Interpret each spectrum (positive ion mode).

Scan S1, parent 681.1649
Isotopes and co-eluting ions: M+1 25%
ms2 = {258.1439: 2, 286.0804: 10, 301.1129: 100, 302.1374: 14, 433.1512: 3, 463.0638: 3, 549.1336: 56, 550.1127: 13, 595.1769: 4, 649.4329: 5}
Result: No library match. Formula candidates: C24H34N4O17P+, score 0.10. Observed at 49.1 min. Energy setting: 35.

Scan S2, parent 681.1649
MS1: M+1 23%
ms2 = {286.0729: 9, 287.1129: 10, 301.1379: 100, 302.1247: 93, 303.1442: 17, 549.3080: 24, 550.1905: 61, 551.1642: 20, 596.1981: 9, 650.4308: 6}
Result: Ion formula probably C30H33O18+. A better scan would help confirm this. Much of the strong signal is not assigned to this ion. Observed at 48.8 min. Energy setting: 35.

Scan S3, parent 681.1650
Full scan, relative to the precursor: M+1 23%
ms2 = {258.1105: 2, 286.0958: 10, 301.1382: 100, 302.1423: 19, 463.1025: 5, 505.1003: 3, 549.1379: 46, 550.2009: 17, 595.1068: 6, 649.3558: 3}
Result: Ion formula probably C30H33O18+. A better scan would help confirm this. Much of the strong signal is not assigned to this ion. Observed at 48.8 min. Energy setting: 35.

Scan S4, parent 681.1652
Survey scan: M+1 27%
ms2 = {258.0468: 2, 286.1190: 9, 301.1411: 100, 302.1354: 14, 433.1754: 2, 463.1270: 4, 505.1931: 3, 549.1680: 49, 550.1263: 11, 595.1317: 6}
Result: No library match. Formula candidates: C22H39N2O18P2+, score 0.10. Observed at 49.3 min. Energy setting: 35.

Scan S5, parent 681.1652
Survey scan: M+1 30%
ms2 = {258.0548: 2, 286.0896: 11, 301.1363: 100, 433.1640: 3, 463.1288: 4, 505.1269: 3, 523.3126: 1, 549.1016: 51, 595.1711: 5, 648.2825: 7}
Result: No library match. Formula candidates: C24H34N4O17P+, score 0.09. Observed at 49.3 min. Energy setting: 35.

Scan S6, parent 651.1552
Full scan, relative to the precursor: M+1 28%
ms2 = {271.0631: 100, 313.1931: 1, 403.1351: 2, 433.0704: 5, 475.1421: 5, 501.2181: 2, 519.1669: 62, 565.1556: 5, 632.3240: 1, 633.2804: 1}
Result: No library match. Formula candidates: C21H37N2O17P2+, score 0.37. Observed at 49.2 min. Energy setting: 35.

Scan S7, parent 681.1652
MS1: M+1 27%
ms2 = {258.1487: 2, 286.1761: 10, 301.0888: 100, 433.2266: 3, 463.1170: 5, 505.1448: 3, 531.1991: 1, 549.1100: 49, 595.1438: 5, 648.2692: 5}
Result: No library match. Formula candidates: C24H34N4O17P+, score 0.18. Observed at 49.3 min. Energy setting: 35.

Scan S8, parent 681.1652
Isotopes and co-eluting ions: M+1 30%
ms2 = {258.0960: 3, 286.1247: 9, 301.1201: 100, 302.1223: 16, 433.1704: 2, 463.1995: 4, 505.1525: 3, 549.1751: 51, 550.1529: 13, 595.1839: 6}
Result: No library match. Formula candidates: C24H34N4O17P+, score 0.09. Observed at 49.3 min. Energy setting: 35.

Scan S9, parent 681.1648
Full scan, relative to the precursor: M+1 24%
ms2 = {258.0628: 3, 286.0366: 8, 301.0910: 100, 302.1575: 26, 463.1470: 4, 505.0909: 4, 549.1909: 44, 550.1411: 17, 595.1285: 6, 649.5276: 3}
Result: Ion formula probably C30H33O18+. A better scan would help confirm this. Observed at 48.8 min. Energy setting: 35.
Chance of each structure for C30H32O18 [M+H]+: Chrysoeriol 7-O-(6''-malonyl-apiosyl-glucoside), COc1cc(-c2cc(=O)c3c(O)cc(OC4OC(COC(=O)CC(=O)O)C(O)C(O)C4OC4OCC(O)(CO)C4O)cc3o2)ccc1O, p=10% | not listed, p=90%
Peaks: 595.1285 = C26H27O16+ (loss of C4H6O2) | 301.0910 = C13H17O8+

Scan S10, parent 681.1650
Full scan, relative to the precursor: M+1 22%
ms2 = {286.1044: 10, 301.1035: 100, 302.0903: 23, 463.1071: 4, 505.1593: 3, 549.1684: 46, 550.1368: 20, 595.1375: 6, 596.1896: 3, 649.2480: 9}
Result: Ion formula probably C30H33O18+. A better scan would help confirm this. Observed at 48.9 min. Energy setting: 35.

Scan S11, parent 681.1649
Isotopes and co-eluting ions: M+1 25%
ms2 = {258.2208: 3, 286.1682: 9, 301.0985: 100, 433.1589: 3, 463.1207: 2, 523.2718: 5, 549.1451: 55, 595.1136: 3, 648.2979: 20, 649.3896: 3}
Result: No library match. Formula candidates: C24H34N4O17P+, score 0.11. Observed at 49.1 min. Energy setting: 35.

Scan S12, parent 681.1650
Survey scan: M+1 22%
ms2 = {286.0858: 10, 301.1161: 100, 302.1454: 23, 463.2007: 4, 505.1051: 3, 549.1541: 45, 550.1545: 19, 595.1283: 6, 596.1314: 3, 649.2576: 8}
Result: Ion formula probably C30H33O18+. A better scan would help confirm this. Much of the strong signal is not assigned to this ion. Observed at 48.9 min. Energy setting: 35.

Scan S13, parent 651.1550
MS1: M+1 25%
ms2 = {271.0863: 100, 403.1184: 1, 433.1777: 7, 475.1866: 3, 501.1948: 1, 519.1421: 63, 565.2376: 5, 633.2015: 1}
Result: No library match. Formula candidates: C37H26F3N2O4S+, score 0.27; C40H25F2N2O3S+, score 0.24. Observed at 49.3 min. Energy setting: 35.

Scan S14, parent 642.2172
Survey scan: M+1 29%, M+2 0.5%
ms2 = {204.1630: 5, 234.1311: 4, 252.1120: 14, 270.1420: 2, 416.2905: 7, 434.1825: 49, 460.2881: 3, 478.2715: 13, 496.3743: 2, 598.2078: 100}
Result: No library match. Formula candidates: C29H38N3NaO10P+, score 0.16. Observed at 48.9 min. Energy setting: 35.

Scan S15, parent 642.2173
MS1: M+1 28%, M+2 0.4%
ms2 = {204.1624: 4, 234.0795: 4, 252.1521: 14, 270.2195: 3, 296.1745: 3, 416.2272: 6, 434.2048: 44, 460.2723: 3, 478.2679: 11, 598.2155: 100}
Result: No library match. Formula candidates: C29H38N3NaO10P+, score 0.31. Observed at 49.2 min. Energy setting: 35.

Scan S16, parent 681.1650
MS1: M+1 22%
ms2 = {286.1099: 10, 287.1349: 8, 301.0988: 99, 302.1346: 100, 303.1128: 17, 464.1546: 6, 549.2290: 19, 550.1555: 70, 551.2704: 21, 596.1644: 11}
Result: Ion formula probably C30H33O18+. A better scan would help confirm this. Observed at 48.9 min. Energy setting: 35.

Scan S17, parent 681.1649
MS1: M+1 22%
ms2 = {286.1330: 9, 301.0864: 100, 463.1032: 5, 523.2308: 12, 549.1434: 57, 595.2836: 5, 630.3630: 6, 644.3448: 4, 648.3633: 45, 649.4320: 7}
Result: Ion formula probably C30H33O18+. A better scan would help confirm this. Observed at 48.9 min. Energy setting: 35.
Chance of each structure for C30H32O18 [M+H]+: Chrysoeriol 7-O-(6''-malonyl-apiosyl-glucoside), COc1cc(-c2cc(=O)c3c(O)cc(OC4OC(COC(=O)CC(=O)O)C(O)C(O)C4OC4OCC(O)(CO)C4O)cc3o2)ccc1O, p=10% | not listed, p=90%
Peaks: 549.1434 = C22H29O16+ (loss of C8H4O2) | 301.0864 = C20H13O3+

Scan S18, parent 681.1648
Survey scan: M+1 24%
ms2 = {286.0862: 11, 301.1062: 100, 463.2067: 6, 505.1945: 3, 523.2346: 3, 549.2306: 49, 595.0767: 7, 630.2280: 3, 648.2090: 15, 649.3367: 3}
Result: Ion formula probably C30H33O18+. A better scan would help confirm this. Observed at 48.8 min. Energy setting: 35.
Chance of each structure for C30H32O18 [M+H]+: Chrysoeriol 7-O-(6''-malonyl-apiosyl-glucoside), COc1cc(-c2cc(=O)c3c(O)cc(OC4OC(COC(=O)CC(=O)O)C(O)C(O)C4OC4OCC(O)(CO)C4O)cc3o2)ccc1O, p=10% | not listed, p=90%
Peaks: 301.1062 = C17H17O5+

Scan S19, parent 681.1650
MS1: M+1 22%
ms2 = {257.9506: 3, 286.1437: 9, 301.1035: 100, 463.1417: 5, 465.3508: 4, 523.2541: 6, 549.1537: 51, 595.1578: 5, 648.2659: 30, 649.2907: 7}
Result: Ion formula probably C30H33O18+. A better scan would help confirm this. Observed at 48.9 min. Energy setting: 35.

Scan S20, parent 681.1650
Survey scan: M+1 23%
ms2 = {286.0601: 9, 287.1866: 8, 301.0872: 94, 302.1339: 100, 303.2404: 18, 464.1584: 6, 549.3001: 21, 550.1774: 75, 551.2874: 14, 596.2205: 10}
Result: Ion formula probably C30H33O18+. A better scan would help confirm this. Observed at 48.8 min. Energy setting: 35.

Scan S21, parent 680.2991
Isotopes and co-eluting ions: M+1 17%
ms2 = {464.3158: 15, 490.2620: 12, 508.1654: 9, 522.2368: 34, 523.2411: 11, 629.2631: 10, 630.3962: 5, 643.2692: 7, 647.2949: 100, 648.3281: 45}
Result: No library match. Formula candidates: C37H47FN3O4S2+, score 0.11. Observed at 48.9 min. Energy setting: 35.

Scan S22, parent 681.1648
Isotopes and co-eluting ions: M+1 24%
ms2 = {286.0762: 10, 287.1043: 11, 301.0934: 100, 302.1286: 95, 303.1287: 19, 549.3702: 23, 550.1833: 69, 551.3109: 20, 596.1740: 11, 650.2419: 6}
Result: Ion formula probably C30H33O18+. A better scan would help confirm this. Observed at 48.8 min. Energy setting: 35.

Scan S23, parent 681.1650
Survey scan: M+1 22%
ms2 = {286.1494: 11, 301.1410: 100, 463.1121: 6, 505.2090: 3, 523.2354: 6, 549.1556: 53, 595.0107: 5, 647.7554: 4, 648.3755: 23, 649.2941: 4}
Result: Ion formula probably C30H33O18+. A better scan would help confirm this. Observed at 48.9 min. Energy setting: 35.

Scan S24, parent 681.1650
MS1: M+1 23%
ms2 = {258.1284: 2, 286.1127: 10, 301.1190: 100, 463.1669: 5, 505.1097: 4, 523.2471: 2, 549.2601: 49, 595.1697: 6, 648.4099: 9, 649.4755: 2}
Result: Ion formula probably C30H33O18+. A better scan would help confirm this. Much of the strong signal is not assigned to this ion. Observed at 48.8 min. Energy setting: 35.

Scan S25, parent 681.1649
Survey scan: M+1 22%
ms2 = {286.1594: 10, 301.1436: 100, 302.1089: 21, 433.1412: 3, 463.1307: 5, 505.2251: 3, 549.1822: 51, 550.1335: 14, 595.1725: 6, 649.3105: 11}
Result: Ion formula probably C30H33O18+. A better scan would help confirm this. Observed at 48.9 min. Energy setting: 35.
Chance of each structure for C30H32O18 [M+H]+: Chrysoeriol 7-O-(6''-malonyl-apiosyl-glucoside), COc1cc(-c2cc(=O)c3c(O)cc(OC4OC(COC(=O)CC(=O)O)C(O)C(O)C4OC4OCC(O)(CO)C4O)cc3o2)ccc1O, p=10% | not listed, p=90%
Peaks: 550.1335 = C25H26O14+• | 302.1089 = C24H14+• | 301.1436 = C18H21O4+

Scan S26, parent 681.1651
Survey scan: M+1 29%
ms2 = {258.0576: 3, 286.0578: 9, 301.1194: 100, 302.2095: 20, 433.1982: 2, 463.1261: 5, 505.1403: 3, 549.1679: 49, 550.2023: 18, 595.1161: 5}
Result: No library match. Formula candidates: C24H34N4O17P+, score 0.11. Observed at 49.4 min. Energy setting: 35.

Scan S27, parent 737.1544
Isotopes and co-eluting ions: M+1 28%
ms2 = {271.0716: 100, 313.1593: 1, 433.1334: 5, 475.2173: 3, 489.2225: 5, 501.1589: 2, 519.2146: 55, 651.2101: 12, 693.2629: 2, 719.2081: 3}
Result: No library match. Formula candidates: C24H39N2O20P2+, score 0.14. Observed at 49.3 min. Energy setting: 35.

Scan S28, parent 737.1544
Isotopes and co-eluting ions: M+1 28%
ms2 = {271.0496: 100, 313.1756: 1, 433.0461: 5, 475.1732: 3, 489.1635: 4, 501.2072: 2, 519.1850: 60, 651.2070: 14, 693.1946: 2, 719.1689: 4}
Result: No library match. Formula candidates: C24H39N2O20P2+, score 0.19; C36H35O13P2+, score 0.09. Observed at 49.2 min. Energy setting: 35.

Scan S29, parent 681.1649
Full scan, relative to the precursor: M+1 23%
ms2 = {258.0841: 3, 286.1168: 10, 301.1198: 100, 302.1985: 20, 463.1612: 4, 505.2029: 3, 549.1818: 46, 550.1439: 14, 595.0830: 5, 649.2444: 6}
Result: Ion formula probably C30H33O18+. A better scan would help confirm this. Observed at 48.8 min. Energy setting: 35.

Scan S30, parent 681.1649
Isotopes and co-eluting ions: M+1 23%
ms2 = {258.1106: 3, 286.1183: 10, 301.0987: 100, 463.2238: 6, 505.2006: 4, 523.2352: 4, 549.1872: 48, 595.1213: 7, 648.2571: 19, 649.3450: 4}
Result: Ion formula probably C30H33O18+. A better scan would help confirm this. Observed at 48.8 min. Energy setting: 35.

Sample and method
Listed for the study as a whole: Petroselinum crispum, blank sample
Instrument: LTQ-FT (Thermo Fisher Scientific)
Sample metadata: cultivar: Paramount; treatment: cultivation shelf grown; organism: Petroselinum crispum; tissue: shoot
Project: LC-MS analysis of parsley
